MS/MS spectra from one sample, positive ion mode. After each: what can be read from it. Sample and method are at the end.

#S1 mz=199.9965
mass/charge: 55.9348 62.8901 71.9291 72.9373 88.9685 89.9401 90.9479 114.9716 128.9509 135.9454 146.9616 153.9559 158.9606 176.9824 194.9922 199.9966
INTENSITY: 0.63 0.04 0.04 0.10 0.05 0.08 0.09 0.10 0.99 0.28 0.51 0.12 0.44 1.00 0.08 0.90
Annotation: Likely inorganic or metal-containing ion. Retention time: 35 s.

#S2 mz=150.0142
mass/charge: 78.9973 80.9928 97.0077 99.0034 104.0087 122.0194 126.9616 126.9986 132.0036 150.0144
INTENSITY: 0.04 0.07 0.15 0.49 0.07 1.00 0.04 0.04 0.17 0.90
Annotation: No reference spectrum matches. Formula: undetermined. Losses from the precursor: H2O to 132.0036, CO to 122.0194. Retention time: 48 s.

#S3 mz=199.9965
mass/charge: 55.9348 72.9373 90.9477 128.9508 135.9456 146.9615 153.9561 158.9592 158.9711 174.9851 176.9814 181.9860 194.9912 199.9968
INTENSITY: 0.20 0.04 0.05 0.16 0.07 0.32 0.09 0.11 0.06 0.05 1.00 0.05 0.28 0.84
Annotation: Likely inorganic or metal-containing ion. Retention time: 52 s.

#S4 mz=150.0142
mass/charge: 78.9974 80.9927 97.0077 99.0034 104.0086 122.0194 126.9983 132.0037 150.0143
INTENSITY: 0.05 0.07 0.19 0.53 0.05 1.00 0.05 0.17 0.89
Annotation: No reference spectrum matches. Formula: undetermined. Losses from the precursor: H2O to 132.0037, CO to 122.0194. Retention time: 56 s.

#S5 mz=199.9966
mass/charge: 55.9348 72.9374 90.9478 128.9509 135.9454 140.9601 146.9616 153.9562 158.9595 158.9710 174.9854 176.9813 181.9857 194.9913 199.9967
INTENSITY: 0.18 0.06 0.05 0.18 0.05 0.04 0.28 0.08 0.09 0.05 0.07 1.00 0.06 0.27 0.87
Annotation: Likely inorganic or metal-containing ion. Retention time: 60 s.

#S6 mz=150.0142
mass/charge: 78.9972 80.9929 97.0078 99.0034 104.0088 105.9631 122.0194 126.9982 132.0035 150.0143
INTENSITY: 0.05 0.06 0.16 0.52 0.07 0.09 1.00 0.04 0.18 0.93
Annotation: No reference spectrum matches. Formula: undetermined. Losses from the precursor: H2O to 132.0035, CO to 122.0194. Retention time: 66 s.

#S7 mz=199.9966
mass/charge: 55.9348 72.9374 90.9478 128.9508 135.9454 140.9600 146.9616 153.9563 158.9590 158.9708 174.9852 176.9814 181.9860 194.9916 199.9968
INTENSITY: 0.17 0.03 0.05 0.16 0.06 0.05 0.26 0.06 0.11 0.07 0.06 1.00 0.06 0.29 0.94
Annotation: Likely inorganic or metal-containing ion. Retention time: 68 s.

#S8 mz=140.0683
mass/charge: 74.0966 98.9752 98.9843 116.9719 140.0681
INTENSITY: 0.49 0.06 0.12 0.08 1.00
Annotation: Best ion formula, uncertain: C5H11NNaO2+. May be an in-source fragment. Retention time: 95 s.

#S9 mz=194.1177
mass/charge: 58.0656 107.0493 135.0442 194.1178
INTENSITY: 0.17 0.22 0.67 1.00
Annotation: [M]+ of C11H16NO2; a weak lead is (4-carboxyphenyl)methyl-trimethylazanium, C[N+](C)(C)Cc1ccc(C(=O)O)cc1 or something close to it. Retention time: 101 s.
Possible structures for C11H16NO2 [M]+ (probability): 35% (4-carboxyphenyl)methyl-trimethylazanium, C[N+](C)(C)Cc1ccc(C(=O)O)cc1; 6% (3-carboxyphenyl)methyl-trimethylazanium, C[N+](C)(C)Cc1cccc(C(=O)O)c1; 59% something else
Peak formulas, by exact mass: 58.0656 = C3H8N+; 107.0493 = C7H7O+; 135.0442 = C8H7O2+; 194.1178 = C11H16NO2+ (precursor)

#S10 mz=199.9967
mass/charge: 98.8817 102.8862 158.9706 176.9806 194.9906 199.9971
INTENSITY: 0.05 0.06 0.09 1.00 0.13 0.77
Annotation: Likely inorganic or metal-containing ion. Retention time: 101 s.

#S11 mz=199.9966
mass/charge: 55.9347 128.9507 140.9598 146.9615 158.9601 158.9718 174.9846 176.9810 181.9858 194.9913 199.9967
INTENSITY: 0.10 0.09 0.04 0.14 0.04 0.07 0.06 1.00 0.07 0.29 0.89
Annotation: Likely inorganic or metal-containing ion. Retention time: 110 s.

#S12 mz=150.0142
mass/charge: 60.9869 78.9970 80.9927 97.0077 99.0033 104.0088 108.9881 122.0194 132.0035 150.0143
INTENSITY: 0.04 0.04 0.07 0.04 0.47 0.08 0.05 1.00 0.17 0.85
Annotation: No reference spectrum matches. Formula: undetermined. Losses from the precursor: H2O to 132.0035, CO to 122.0194. Retention time: 110 s.

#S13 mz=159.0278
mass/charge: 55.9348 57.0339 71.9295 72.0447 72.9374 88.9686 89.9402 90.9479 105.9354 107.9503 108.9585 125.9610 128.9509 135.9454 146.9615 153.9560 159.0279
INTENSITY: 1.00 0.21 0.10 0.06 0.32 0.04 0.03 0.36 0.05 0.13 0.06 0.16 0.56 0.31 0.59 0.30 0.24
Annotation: Likely inorganic or metal-containing ion. Retention time: 110 s.

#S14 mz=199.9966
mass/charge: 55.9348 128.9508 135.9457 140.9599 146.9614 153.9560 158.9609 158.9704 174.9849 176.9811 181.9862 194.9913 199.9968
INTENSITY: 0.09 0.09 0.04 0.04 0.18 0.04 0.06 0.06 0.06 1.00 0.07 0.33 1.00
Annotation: Likely inorganic or metal-containing ion. Retention time: 118 s.

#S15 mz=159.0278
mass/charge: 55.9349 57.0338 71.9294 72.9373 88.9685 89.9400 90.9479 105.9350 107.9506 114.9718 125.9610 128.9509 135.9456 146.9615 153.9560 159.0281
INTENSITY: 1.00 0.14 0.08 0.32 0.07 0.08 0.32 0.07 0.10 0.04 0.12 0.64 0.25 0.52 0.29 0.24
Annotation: Likely inorganic or metal-containing ion. Retention time: 118 s.

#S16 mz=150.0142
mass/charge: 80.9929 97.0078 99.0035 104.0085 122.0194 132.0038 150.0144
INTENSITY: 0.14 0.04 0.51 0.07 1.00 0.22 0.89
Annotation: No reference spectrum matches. Formula: undetermined. Losses from the precursor: H2O to 132.0038, CO to 122.0194. Retention time: 118 s.

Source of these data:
Organism or sample type: Camellia sinensis
Mass spectrometer: Thermo Q-Exactive Focus
This injection: time: 2 years storage; treatment: Pu-erh tea; factory: Yunnan Menghai Tea Factory; material: dark tea leaves
Study: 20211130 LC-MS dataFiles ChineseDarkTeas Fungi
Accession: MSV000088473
